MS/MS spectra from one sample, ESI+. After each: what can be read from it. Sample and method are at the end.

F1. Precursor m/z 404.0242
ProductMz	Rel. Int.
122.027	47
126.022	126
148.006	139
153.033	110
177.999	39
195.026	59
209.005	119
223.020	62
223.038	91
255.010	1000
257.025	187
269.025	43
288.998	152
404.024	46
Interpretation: Formula: undetermined. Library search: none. tR 2.6 min. Energy setting: 30.

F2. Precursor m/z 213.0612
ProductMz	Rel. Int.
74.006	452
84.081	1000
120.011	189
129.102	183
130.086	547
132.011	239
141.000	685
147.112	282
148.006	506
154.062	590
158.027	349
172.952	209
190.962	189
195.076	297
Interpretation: Formula: undetermined. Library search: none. The spectrum may be mixed. tR 2.0 min. Energy setting: 30.

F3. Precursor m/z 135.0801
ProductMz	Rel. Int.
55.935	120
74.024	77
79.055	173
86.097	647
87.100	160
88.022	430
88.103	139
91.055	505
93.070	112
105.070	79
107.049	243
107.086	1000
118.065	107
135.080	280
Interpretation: Losses from the precursor: CO to 107.086. Small ions: 107.086 C8H11+, 107.049 C7H7O+, 105.070 C8H9+, 93.070 C7H9+, 91.055 C7H7+, 86.097 C5H12N+, 79.055 C6H7+. Formula: undetermined. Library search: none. The spectrum may be mixed. tR 3.3 min. Energy setting: 30.

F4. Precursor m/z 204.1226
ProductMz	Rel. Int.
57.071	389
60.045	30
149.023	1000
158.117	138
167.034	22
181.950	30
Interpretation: Ion formula C9H18NO4+; adduct and structure open. Some main peaks are unassigned, so the spectrum may be mixed. tR 3.1 min. Energy setting: 30.

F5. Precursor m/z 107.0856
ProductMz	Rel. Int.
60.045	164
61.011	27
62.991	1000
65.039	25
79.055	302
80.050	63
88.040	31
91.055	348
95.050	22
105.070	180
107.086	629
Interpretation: Ion formula C8H11+; adduct and structure open. The spectrum may be mixed. tR 3.1 min. Energy setting: 30.

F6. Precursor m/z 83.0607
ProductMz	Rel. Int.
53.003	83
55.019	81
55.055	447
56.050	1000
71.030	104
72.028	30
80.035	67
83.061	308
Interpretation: Losses from the precursor: HCN to 56.050. Small ions: 56.050 C3H6N+. Formula: undetermined. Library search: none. tR 3.4 min. Energy setting: 30.

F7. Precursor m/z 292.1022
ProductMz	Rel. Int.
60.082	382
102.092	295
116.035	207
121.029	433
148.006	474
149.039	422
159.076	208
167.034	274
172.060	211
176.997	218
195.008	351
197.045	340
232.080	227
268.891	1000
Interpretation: Best ion formula, uncertain: C11H18NO8+. tR 2.0 min. Energy setting: 30.

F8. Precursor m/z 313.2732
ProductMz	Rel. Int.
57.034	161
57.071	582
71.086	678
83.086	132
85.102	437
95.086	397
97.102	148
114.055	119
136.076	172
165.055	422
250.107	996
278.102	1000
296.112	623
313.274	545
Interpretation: Best ion formula, uncertain: C19H37O3+. tR 2.3 min. Energy setting: 30.

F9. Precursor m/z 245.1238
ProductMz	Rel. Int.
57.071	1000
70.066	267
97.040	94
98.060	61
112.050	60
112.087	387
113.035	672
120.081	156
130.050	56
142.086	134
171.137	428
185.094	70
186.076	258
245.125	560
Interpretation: Small ions: 142.086 C7H12NO2+, 130.050 C5H8NO3+, 113.035 C4H5N2O2+, 112.087 C5H10N3+, 112.050 C4H6N3O+, 98.060 C5H8NO+, 97.040 C4H5N2O+, 70.066 C4H8N+. Formula: undetermined. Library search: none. The spectrum may be mixed. tR 2.4 min. Energy setting: 30.

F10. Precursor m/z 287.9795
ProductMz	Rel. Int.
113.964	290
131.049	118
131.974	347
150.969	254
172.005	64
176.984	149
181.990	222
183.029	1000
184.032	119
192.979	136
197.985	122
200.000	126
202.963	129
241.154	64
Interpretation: Likely inorganic or metal-containing ion. A better scan would help confirm this. (p = 0.78). tR 2.7 min. Energy setting: 30.

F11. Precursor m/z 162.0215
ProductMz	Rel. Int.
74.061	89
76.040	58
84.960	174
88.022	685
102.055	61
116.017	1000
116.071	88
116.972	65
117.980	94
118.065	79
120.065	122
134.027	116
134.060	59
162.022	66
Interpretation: Losses from the precursor: CH2O2 to 116.017, C2H2O3 to 88.022. Candidate ion formulas, none certain: C5H8NO3S+, score 0.92. Under C5H8NO3S+: peaks explained: 134.027 C4H8NO2S+, 116.017 C4H6NOS+, 102.055 C4H8NO2+, 88.022 C3H6NS+, 76.040 C2H6NO2+, 74.061 C3H8NO+. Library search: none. The spectrum may be mixed. tR 3.0 min. Energy setting: 30.

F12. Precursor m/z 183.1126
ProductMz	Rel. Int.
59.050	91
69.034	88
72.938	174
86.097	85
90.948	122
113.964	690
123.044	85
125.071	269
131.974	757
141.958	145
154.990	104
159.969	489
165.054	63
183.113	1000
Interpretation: Likely inorganic or metal-containing ion. (p = 0.80) The spectrum may be mixed. tR 2.0 min. Energy setting: 30.

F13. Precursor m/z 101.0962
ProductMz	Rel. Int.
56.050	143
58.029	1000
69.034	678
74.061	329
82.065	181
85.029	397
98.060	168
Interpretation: Small ions: 56.050 C3H6N+. Formula: undetermined. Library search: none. The spectrum may be mixed. tR 2.4 min. Energy setting: 30.

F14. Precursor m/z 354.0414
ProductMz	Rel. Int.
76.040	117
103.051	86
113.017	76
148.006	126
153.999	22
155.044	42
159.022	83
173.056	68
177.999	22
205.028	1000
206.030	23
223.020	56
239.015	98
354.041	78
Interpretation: Small ions: 103.051 C3H7N2O2+, 76.040 C2H6NO2+. Candidate ion formulas, none certain: C10H16N3O7S2+, score 0.18. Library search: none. tR 2.8 min. Energy setting: 30.

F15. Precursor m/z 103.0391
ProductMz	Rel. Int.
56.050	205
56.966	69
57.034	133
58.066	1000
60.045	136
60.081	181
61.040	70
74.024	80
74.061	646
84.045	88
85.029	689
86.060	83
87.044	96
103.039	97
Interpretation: Likely formula C4H6O3 ([M+H]+, ion C4H7O3+). The spectrum may be mixed. tR 2.7 min. Energy setting: 30.

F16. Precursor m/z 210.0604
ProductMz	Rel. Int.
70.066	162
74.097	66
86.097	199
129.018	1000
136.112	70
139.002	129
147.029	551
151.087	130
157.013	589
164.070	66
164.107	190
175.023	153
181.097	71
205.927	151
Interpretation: Likely Citric acid, O=C(O)CC(O)(CC(=O)O)C(=O)O (C6H8O7, [M+NH4]+). Likely class: Carboxylic acids and derivatives. (p = 0.87). tR 2.7 min. Energy setting: 30.
Assigned peaks: 175.023: C6H7O6+ loss of H2O + NH3; 157.013: C6H5O5+ loss of 2 H2O + NH3; 147.029: C5H7O5+ loss of CH5NO2; 129.018: C5H5O4+ loss of CH7NO3
Chance of each structure for C6H8O7 [M+NH4]+: 0.87 Citric acid, O=C(O)CC(O)(CC(=O)O)C(=O)O; 0.13 not listed

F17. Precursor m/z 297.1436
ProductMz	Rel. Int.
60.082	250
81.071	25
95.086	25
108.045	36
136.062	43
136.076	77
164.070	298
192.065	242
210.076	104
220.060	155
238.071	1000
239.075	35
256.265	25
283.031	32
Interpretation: Best ion formula, uncertain: C14H21N2O5+. The call may need more than this one scan. (p = 0.65). tR 2.9 min. Energy setting: 30.
Assigned peaks: 238.071: C11H12NO5+ loss of C3H9N; 210.076: C10H12NO4+ loss of C4H9NO; 192.065: C10H10NO3+; 164.070: C9H10NO2+; 136.076: C8H10NO+; 60.082: C3H10N+
Chance of each structure for C14H20N2O5 [M+H]+: 0.06 CC(=O)NC(CCCCn1cc(O)c(=O)cc1C)C(=O)O (in silico); 0.04 CC(=O)NC(CCCCn1ccc(=O)c(O)c1C)C(=O)O (in silico); 0.90 not listed

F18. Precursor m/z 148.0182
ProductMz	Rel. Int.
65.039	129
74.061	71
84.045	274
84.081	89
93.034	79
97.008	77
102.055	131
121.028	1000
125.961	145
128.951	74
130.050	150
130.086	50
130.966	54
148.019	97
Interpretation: Small ions: 84.045 C4H6NO+, 65.039 C5H5+. Formula: undetermined. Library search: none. The spectrum may be mixed. tR 2.5 min. Energy setting: 30.

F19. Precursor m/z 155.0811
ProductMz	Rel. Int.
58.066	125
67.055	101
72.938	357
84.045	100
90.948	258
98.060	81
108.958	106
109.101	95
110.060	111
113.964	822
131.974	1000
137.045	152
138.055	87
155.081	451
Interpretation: Best ion formula, uncertain: C7H11N2O2+. Another ion of the same compound would help confirm this. Some main peaks are unassigned, so the spectrum may be mixed. The spectrum may be mixed. tR 2.9 min. Energy setting: 30.

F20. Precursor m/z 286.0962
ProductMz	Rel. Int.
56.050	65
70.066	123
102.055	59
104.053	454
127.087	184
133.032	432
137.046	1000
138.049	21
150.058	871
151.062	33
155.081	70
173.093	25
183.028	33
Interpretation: Candidate ion formulas, none certain: C10H16N5O3S+, score 0.68. Top candidate: [M+H]+ of C10H15N5O3S. Under C10H16N5O3S+: main product ions: 155.081 C7H11N2O2+, 150.058 C5H12NO2S+, 137.046 C5H5N4O+, 133.032 C5H9O2S+, 127.087 C6H11N2O+, 104.053 C4H10NS+, 102.055 C4H8NO2+, 70.066 C4H8N+, 56.050 C3H6N+. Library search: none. tR 2.1 min. Energy setting: 30.

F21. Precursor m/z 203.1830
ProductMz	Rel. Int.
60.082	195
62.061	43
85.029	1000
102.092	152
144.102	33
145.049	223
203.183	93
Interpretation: Likely 4-Hydroxy-1-(2-hydroxyethyl)-2,2,6,6-tetramethylpiperidine, CC1(C)CC(O)CC(C)(C)N1CCO (C11H23NO2, [M+H]+). The selected precursor is its M+1 isotope peak. (p = 0.72). tR 2.1 min. Energy setting: 30.

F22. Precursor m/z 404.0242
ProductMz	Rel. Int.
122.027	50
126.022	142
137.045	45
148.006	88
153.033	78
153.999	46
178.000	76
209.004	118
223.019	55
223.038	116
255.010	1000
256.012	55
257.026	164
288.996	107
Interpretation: Formula: undetermined. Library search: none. tR 3.0 min. Energy setting: 30.

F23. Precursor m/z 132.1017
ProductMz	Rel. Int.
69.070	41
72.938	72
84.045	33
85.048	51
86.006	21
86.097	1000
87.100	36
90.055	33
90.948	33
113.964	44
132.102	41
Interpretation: Tentatively Isoleucine, CCC(C)C(N)C(=O)O or a related isomer (C6H13NO2, [M+H]+). (p = 0.60). tR 2.9 min. Energy setting: 30.
Assigned peaks: 132.102: C6H14NO2+ precursor; 86.097: C5H12N+ loss of CH2O2; 69.070: C5H9+ loss of CH5NO2
Chance of each structure for C6H13NO2 [M+H]+: 0.60 Isoleucine, CCC(C)C(N)C(=O)O; 0.06 Leucine, CC(C)CC(N)C(=O)O; 0.34 not listed

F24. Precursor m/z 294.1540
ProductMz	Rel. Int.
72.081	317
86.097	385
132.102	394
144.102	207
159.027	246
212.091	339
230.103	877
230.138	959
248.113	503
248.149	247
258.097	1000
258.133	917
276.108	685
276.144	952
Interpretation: Likely formula C12H23NO7 ([M+H]+, ion C12H24NO7+). Likely class: Carboxylic acids and derivatives. (p = 0.99). tR 2.7 min. Energy setting: 30.
Assigned peaks: 276.144: C12H22NO6+ loss of H2O; 258.133: C12H20NO5+ loss of 2 H2O; 248.149: C11H22NO5+ loss of CH2O2; 248.113: C10H18NO6+ loss of C2H6O; 230.138: C11H20NO4+ loss of CH2O2 + H2O; 230.103: C10H16NO5+ loss of C2H8O2; 212.091: C10H14NO4+ loss of C2H10O3; 144.102: C7H14NO2+; 132.102: C6H14NO2+; 86.097: C5H12N+; 72.081: C4H10N+

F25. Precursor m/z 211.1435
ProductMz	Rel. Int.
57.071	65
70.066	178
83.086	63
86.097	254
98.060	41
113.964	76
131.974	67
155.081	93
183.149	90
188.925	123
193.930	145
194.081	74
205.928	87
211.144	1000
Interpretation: Best ion formula, uncertain: C11H19N2O2+. Likely class: Carboxylic acids and derivatives. (p = 0.90) The spectrum may be mixed. tR 3.3 min. Energy setting: 30.
Assigned peaks: 211.144: C11H19N2O2+ precursor; 183.149: C10H19N2O+ loss of CO; 155.081: C7H11N2O2+ loss of C4H8; 98.060: C5H8NO+; 86.097: C5H12N+; 83.086: C6H11+; 70.066: C4H8N+; 57.071: C4H9+

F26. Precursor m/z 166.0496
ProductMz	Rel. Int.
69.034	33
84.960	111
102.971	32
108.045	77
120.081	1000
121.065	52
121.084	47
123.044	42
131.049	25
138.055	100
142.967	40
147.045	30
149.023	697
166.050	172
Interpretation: Best ion formula, uncertain: C8H8NO3+. The spectrum may be mixed. tR 2.8 min. Energy setting: 30.

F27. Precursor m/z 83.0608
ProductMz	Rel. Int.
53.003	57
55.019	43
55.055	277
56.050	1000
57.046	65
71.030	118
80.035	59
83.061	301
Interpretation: Losses from the precursor: HCN to 56.050. Small ions: 56.050 C3H6N+. Formula: undetermined. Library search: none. tR 2.2 min. Energy setting: 30.

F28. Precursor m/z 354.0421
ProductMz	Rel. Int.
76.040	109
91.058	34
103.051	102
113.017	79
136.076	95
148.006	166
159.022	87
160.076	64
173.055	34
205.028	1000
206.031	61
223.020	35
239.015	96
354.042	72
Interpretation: Small ions: 136.076 C8H10NO+, 103.051 C3H7N2O2+, 76.040 C2H6NO2+. Formula: undetermined. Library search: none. tR 2.1 min. Energy setting: 30.

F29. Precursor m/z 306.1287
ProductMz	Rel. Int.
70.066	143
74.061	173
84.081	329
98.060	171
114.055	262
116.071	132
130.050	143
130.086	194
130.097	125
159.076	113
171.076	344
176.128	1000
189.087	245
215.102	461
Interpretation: Best ion formula, uncertain: C11H20N3O7+. Another ion of the same compound would help confirm this. (p = 0.90). tR 2.0 min. Energy setting: 30.
Assigned peaks: 215.102: C9H15N2O4+ loss of C2H5NO3; 189.087: C7H13N2O4+; 176.128: C8H18NO3+; 171.076: C7H11N2O3+; 159.076: C6H11N2O3+; 130.097: C5H12N3O+; 130.086: C6H12NO2+; 130.050: C5H8NO3+; 116.071: C5H10NO2+; 114.055: C5H8NO2+; 98.060: C5H8NO+; 84.081: C5H10N+; 74.061: C3H8NO+; 70.066: C4H8N+

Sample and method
Organism or sample type: Mus musculus
Instrument: Thermo Q Exactive Orbitrap
Study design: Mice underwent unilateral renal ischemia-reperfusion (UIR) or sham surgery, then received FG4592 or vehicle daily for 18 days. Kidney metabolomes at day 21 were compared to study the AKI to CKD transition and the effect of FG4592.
Sample metadata: treatment: unilateral ischemia-reperfusion (UIR); time: day 21 after surgery; material: kidney; method: positive mode; strain: C57BL/6
Dataset: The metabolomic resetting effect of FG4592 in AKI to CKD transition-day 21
